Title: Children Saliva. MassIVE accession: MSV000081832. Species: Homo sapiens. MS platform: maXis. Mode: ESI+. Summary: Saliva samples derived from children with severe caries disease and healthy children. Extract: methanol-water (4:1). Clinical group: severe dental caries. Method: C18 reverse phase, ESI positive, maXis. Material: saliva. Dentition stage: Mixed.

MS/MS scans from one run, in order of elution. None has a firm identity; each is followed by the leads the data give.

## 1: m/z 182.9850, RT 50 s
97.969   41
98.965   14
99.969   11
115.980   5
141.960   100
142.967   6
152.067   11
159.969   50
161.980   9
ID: Likely inorganic or metal-containing ion.

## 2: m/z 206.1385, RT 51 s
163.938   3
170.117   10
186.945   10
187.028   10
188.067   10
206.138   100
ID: Ion formula probably C9H20NO4+.

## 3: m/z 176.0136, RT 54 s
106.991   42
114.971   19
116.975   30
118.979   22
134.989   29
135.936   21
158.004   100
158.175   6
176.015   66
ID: Likely iron adduct ion: FeC5H12O3+. A better scan would help confirm this.

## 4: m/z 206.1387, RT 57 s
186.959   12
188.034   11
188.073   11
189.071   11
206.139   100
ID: Ion formula probably C9H20NO4+.

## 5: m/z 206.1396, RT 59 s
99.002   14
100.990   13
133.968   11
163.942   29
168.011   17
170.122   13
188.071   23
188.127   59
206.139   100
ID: [M+H]+ of C9H19NO4; best candidate, uncertain: Dexpanthenol, CC(C)(CO)C(O)C(=O)NCCCO.

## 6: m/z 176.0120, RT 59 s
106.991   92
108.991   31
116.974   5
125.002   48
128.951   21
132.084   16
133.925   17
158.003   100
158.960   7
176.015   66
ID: Likely iron adduct ion: FeC5H12O3+. A better scan would help confirm this.

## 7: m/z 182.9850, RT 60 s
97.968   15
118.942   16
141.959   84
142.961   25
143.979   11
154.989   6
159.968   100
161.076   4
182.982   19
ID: Likely inorganic or metal-containing ion.

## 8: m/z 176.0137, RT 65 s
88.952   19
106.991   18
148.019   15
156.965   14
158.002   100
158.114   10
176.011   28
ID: Likely inorganic or metal-containing ion. A better scan would help confirm this.

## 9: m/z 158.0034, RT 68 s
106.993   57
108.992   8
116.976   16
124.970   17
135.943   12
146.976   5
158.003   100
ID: Likely inorganic or metal-containing ion. A better scan would help confirm this.

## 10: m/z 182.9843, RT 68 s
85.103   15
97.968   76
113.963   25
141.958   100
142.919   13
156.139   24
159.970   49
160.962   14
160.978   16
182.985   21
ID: Likely inorganic or metal-containing ion.

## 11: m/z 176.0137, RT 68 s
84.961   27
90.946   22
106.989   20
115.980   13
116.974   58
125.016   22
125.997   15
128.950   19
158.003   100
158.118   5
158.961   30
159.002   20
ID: Likely inorganic or metal-containing ion. A better scan would help confirm this.

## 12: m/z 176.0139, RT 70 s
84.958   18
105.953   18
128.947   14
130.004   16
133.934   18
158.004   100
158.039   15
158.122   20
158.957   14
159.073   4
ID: Likely inorganic or metal-containing ion. A better scan would help confirm this.

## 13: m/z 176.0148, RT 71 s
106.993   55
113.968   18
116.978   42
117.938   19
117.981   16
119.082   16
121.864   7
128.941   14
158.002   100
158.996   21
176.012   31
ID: Likely inorganic or metal-containing ion. A better scan would help confirm this.

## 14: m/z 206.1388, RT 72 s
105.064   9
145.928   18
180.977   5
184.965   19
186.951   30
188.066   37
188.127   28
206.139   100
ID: Ion formula probably C9H20NO4+.

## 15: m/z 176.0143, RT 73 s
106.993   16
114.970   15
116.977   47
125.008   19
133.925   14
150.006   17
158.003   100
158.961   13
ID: Likely iron adduct ion: FeC5H12O3+. A better scan would help confirm this.

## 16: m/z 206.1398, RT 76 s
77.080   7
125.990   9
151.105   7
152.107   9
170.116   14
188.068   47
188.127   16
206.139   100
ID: Ion formula probably C9H20NO4+.

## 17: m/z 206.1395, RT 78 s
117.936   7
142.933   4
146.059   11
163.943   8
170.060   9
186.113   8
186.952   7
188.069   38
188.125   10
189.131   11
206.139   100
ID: Ion formula probably C9H20NO4+. A better scan would help confirm this.

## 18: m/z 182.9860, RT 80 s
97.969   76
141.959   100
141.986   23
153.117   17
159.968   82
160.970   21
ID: Likely iron adduct ion: FeC5H7N2O2+.

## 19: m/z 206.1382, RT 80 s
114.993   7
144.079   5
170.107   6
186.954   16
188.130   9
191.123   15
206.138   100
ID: Composition C9H20NO4+; not identified further. A better scan would help confirm this.
